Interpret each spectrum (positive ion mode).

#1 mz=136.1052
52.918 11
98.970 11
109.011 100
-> Ion formula C6H15O3+; adduct and structure open. What was isolated is the M+1 isotope of that ion. The spectrum may be mixed. It comes off at 11.3 min. Energy setting: 40.

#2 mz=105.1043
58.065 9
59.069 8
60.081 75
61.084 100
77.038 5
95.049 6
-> Small ions: 60.081 C3H10N+, 58.065 C3H8N+. Formula: undetermined. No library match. The spectrum may be mixed. It comes off at 11.3 min. Energy setting: 40.

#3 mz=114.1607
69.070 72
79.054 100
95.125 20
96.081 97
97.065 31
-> Formula: undetermined. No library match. The spectrum may be mixed. It comes off at 11.3 min. Energy setting: 40.

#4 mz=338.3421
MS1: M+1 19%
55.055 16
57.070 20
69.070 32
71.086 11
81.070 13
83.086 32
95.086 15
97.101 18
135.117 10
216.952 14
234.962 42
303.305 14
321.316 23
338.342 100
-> Tentative composition C22H44NO+. A better scan would help confirm this. It comes off at 11.3 min. Energy setting: 40.
Assigned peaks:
  m/z 338.342 C22H44NO+ (precursor)
  m/z 321.316 C22H41O+ loss of NH3
  m/z 303.305 C22H39+ loss of H2O + NH3
  m/z 135.117 C10H15+
  m/z 97.101 C7H13+
  m/z 95.086 C7H11+
  m/z 83.086 C6H11+
  m/z 81.070 C6H9+
  m/z 71.086 C5H11+
  m/z 69.070 C5H9+
  m/z 57.070 C4H9+
  m/z 55.055 C4H7+

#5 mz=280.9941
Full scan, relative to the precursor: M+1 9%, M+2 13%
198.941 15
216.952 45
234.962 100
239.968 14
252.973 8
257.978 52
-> Reads as inorganic or metal-containing ion. It comes off at 11.4 min. Energy setting: 40.

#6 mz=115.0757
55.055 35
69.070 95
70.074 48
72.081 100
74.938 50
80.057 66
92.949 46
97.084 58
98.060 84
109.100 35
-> Ion C6H11O2+, likely [M+H]+ of C6H10O2; structure open. The spectrum may be mixed. It comes off at 11.3 min. Energy setting: 40.

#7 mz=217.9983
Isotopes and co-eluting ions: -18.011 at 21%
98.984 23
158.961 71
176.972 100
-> Tentative composition C3H10NO6P2+. It comes off at 11.3 min. Energy setting: 40.
Assigned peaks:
  m/z 176.972 CH7O6P2+ loss of C2H3N
  m/z 158.961 CH5O5P2+ loss of C2H5NO

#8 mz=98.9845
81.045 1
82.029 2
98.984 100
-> Tentative composition H4O4P+. Possibly formed in the source. It comes off at 11.4 min. Energy setting: 40.

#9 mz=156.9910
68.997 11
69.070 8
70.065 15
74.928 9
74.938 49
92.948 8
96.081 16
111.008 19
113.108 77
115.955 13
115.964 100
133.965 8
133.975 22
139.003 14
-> Formula: undetermined. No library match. The spectrum may be mixed. It comes off at 11.3 min. Energy setting: 40.

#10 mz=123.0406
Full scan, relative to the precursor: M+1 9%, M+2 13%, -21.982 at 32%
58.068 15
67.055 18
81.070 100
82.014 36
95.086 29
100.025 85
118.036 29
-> Reads as magnesium adduct ion (MgC4H7N2O+). It comes off at 11.4 min. Energy setting: 40.

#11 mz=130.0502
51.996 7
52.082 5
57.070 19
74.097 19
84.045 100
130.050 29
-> Ion formula C5H8NO3+; adduct and structure open. The spectrum may be mixed. It comes off at 11.3 min. Energy setting: 40.
Structure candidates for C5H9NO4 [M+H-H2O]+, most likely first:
  glutamic acid, NC(CCC(=O)O)C(=O)O 0.30
  something else 0.70
Assigned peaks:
  m/z 130.050 C5H8NO3+ (precursor)
  m/z 84.045 C4H6NO+ loss of CH2O2

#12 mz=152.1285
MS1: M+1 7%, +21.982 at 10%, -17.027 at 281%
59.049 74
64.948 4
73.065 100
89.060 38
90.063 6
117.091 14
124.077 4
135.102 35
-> Tentatively 2-(2-Ethoxyethoxy)ethanol, CCOCCOCCO or a related isomer (C6H14O3, [M+NH4]+). Likely class: Organooxygen compounds. It comes off at 11.4 min. Energy setting: 40.
Structure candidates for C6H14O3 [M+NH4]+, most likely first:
  2-(2-Ethoxyethoxy)ethanol, CCOCCOCCO 0.47
  something else 0.53
Assigned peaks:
  m/z 135.102 C6H15O3+ loss of NH3
  m/z 117.091 C6H13O2+ loss of H2O + NH3
  m/z 89.060 C4H9O2+ loss of C2H9NO
  m/z 73.065 C4H9O+ loss of C2H9NO2
  m/z 59.049 C3H7O+ loss of C3H11NO2

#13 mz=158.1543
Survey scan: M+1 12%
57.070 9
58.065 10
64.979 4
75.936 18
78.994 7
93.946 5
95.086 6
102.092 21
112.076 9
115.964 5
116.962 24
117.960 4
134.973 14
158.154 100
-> Tentative composition C9H20NO+. It comes off at 11.3 min. Energy setting: 40.

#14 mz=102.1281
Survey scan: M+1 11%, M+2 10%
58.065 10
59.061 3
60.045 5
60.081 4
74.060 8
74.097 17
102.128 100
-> [M+H]+ of C6H15N, probably Triethylamine, CCN(CC)CC. Likely class: Organonitrogen compounds. A better scan would help confirm this. It comes off at 11.3 min. Energy setting: 40.
Structure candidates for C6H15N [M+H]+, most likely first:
  Triethylamine, CCN(CC)CC 0.76
  something else 0.24
Assigned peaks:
  m/z 102.128 C6H16N+ (precursor)
  m/z 74.097 C4H12N+ loss of C2H4
  m/z 60.081 C3H10N+ loss of C3H6
  m/z 58.065 C3H8N+ loss of C3H8

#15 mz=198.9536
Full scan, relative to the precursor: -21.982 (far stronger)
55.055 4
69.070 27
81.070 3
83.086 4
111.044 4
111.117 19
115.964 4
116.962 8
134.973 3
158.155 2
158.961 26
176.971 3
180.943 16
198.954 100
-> Ion formula CH6NaO6P2+; adduct and structure open. It comes off at 11.3 min. Energy setting: 40.

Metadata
Mass spectrometer: Thermo Q Exactive HF-X Orbitrap
Method: positive ion data-dependent MS/MS
Run type: pooled QC
Sample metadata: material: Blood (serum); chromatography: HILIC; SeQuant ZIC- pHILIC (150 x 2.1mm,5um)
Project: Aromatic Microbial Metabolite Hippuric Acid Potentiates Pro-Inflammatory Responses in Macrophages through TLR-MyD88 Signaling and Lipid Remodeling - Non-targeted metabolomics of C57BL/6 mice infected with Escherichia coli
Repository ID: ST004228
